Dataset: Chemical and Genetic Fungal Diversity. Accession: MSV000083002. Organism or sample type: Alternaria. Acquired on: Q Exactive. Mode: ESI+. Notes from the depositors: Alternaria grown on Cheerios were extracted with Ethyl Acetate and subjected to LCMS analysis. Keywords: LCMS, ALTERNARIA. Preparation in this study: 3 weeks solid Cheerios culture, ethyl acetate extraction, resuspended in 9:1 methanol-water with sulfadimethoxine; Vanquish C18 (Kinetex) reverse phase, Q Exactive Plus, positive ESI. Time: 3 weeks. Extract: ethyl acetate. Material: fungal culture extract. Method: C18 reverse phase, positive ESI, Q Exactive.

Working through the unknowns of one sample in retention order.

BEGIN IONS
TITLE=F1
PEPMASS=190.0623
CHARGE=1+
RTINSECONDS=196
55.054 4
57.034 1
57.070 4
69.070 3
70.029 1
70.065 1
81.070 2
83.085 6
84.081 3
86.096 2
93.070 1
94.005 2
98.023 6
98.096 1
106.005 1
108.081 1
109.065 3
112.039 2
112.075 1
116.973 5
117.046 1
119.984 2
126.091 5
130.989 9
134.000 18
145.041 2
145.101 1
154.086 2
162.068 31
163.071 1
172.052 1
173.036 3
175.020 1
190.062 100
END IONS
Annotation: Likely formula C8H12ClNO2 ([M+H]+, ion C8H13ClNO2+). (p = 0.77).
Fragment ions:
  190.062: C8H13ClNO2+ (precursor)
  173.036: C8H10ClO2+ (NH3 lost)
  162.068: C7H13ClNO+ (CO lost)
  154.086: C8H12NO2+ (HCl lost)
  145.041: C7H10ClO+ (CH3NO lost)
  134.000: C4H5ClNO2+ (C4H8 lost)
  130.989: C5H4ClO2+ (C3H9N lost)
  126.091: C7H12NO+ (CHClO lost)
  119.984: C3H3ClNO2+ (C5H10 lost)
  116.973: C4H2ClO2+ (C4H11N lost)
  112.075: C6H10NO+ (C2H3ClO lost)
  112.039: C5H6NO2+ (C3H7Cl lost)
  109.065: C7H9O+ (CH4ClNO lost)
  106.005: C3H5ClNO+ (C5H8O lost)
  98.023: C4H4NO2+ (C4H9Cl lost)
  94.005: C2H5ClNO+ (C6H8O lost)
  86.096: C5H12N+ (C3HClO2 lost)
  84.081: C5H10N+ (C3H3ClO2 lost)
  83.085: C6H11+ (C2H2ClNO2 lost)
  81.070: C6H9+ (C2H4ClNO2 lost)
  69.070: C5H9+ (C3H4ClNO2 lost)
  57.070: C4H9+ (C4H4ClNO2 lost)
  55.054: C4H7+ (C4H6ClNO2 lost)

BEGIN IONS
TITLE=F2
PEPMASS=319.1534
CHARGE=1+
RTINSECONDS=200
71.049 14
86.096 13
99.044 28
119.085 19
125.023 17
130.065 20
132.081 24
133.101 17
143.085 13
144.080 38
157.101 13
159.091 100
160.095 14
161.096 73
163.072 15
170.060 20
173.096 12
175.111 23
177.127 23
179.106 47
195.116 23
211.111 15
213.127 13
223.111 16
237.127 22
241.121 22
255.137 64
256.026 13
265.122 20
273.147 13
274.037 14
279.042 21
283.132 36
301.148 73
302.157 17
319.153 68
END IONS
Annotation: Mass differences fit 2 H2O to 283.132, 3 H2O to 265.122, CH2O2 + H2O to 255.137, C6H10O5 to 157.101. By mass alone: 159.091 C10H11N2+, 157.101 C12H13+, 144.080 C10H10N+, 143.085 C11H11+, 133.101 C10H13+, 132.081 C9H10N+, 130.065 C9H8N+, 125.023 C6H5O3+, 119.085 C9H11+, 99.044 C5H7O2+, 86.096 C5H12N+, 71.049 C4H7O+. Commonly read as 159.091 (tryptophan immonium), 130.065 (indole methylene), though other structures fit. No formula scored well. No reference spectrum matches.

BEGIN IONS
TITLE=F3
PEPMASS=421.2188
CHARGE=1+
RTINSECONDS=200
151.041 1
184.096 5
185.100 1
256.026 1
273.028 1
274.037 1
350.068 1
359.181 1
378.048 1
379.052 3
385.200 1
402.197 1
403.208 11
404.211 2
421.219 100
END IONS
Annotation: Likely formula C21H34O7 ([M+Na]+, ion C21H34NaO7+). A better scan would help confirm this. (p = 0.91).
Fragment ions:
  421.219: C21H34NaO7+ (precursor)
  403.208: C21H32NaO6+ (H2O lost)
  359.181: C19H28NaO5+ (C2H6O2 lost)

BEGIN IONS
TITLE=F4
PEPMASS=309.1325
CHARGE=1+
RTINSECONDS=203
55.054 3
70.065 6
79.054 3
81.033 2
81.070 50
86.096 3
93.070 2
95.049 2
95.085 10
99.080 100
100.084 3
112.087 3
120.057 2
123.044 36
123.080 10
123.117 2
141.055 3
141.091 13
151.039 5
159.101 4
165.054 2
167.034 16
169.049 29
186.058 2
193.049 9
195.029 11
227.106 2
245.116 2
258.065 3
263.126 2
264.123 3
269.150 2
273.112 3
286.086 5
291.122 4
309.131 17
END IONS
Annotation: Tentatively 11-Hydroxycurvularin, CC1CCCC(O)CC(=O)c2c(O)cc(O)cc2CC(=O)O1 (C16H20O6, [M+H]+). (p = 0.68).
Ranked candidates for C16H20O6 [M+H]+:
  0.68 11-Hydroxycurvularin, CC1CCCC(O)CC(=O)c2c(O)cc(O)cc2CC(=O)O1
  0.09 Curvulone C, CC1CCCC(CC(=O)c2c(O)cc(O)cc2CC(=O)O)O1
  0.04 Sumalactone D, CC(O)C1CCCCC(=O)c2c(O)cc(O)cc2CC(=O)O1
  0.19 other
Fragment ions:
  309.131: C16H21O6+ (precursor)
  291.122: C16H19O5+ (H2O lost)
  195.029: C9H7O5+ (C7H14O lost)
  193.049: C10H9O4+ (C6H12O2 lost)
  169.049: C8H9O4+ (C8H12O2 lost)
  167.034: C8H7O4+ (C8H14O2 lost)
  159.101: C8H15O3+ (C8H6O3 lost)
  151.039: C8H7O3+ (C8H14O3 lost)
  141.091: C8H13O2+ (C8H8O4 lost)
  123.080: C8H11O+ (C8H10O5 lost)
  123.044: C7H7O2+ (C9H14O4 lost)
  99.080: C6H11O+
  95.085: C7H11+
  81.070: C6H9+

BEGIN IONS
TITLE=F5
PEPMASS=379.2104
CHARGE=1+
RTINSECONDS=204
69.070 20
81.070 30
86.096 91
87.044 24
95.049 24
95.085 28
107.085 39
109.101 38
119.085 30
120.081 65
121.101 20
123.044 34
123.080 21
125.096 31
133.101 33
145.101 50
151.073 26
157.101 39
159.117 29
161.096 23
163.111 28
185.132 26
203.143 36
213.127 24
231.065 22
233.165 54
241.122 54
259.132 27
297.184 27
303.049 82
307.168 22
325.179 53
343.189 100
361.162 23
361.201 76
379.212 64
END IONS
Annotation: Mass differences fit H2O to 361.201, 2 H2O to 343.189, 3 H2O to 325.179. By mass alone: 163.111 C11H15O+, 159.117 C12H15+, 157.101 C12H13+, 145.101 C11H13+, 133.101 C10H13+, 125.096 C8H13O+, 123.080 C8H11O+, 123.044 C7H7O2+, 120.081 C8H10N+, 119.085 C9H11+, 109.101 C8H13+, 107.085 C8H11+, 95.085 C7H11+, 95.049 C6H7O+, 87.044 C4H7O2+, 86.096 C5H12N+, 81.070 C6H9+, 69.070 C5H9+. Commonly read as 120.081 (phenylalanine immonium), 86.096 (leucine or isoleucine immonium), though other structures fit. No formula scored well. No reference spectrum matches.

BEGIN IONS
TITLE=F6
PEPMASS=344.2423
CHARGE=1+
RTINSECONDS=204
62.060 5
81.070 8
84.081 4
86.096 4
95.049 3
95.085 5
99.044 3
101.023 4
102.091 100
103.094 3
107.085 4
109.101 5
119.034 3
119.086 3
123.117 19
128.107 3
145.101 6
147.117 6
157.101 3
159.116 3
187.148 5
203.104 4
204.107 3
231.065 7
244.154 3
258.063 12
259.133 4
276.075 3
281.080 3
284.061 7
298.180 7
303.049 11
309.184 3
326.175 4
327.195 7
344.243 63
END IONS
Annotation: Likely formula C18H33NO5 ([M+H]+, ion C18H34NO5+). Class: Fatty Acyls. (p = 0.90).
Ranked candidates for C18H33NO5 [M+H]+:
  0.07 CCCOC(=O)CCC(=O)OC1CC(C)(C)N(CCO)C(C)(C)C1 (in silico)
  0.04 CC(C)OC(=O)CCC(=O)OC1CC(C)(C)N(CCO)C(C)(C)C1 (in silico)
  0.89 other
Fragment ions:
  344.243: C18H34NO5+ (precursor)
  187.148: C14H19+ (C4H15NO5 lost)
  147.117: C11H15+ (C7H19NO5 lost)
  145.101: C11H13+ (C7H21NO5 lost)
  123.117: C9H15+
  109.101: C8H13+
  102.091: C5H12NO+
  101.023: C4H5O3+
  95.085: C7H11+
  86.096: C5H12N+
  84.081: C5H10N+
  81.070: C6H9+
  62.060: C2H8NO+

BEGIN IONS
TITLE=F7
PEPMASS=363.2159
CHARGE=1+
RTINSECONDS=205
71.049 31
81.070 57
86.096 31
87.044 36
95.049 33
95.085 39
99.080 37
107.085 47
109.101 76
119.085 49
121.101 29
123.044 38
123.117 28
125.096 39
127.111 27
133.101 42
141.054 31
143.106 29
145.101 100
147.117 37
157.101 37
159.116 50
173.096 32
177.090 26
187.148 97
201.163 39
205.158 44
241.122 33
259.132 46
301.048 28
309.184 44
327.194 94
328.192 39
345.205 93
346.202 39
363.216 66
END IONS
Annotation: Mass differences fit H2O to 345.205, 2 H2O to 327.194, 3 H2O to 309.184, C6H10O5 to 201.163. By mass alone: 159.116 C12H15+, 157.101 C12H13+, 147.117 C11H15+, 145.101 C11H13+, 143.106 C8H15O2+, 141.054 C7H9O3+, 133.101 C10H13+, 127.111 C8H15O+, 125.096 C8H13O+, 123.117 C9H15+, 123.044 C7H7O2+, 119.085 C9H11+, 109.101 C8H13+, 107.085 C8H11+, 99.080 C6H11O+, 95.085 C7H11+, 95.049 C6H7O+, 87.044 C4H7O2+, 86.096 C5H12N+, 81.070 C6H9+, 71.049 C4H7O+. Commonly read as 86.096 (leucine or isoleucine immonium), though other structures fit. No formula scored well. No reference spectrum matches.

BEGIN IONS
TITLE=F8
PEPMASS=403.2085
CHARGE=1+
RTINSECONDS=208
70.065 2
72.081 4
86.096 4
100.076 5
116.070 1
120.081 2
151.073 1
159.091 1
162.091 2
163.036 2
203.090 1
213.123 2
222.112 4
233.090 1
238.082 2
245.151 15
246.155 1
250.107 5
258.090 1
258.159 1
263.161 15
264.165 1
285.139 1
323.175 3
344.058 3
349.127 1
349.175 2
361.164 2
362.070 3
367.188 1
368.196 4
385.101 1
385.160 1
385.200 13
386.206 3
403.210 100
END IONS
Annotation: By mass alone: 159.091 C10H11N2+, 120.081 C8H10N+, 116.070 C5H10NO2+, 100.076 C5H10NO+, 86.096 C5H12N+, 72.081 C4H10N+, 70.065 C4H8N+. Commonly read as 86.096 (leucine or isoleucine immonium), though other structures fit. No formula scored well. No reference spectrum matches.
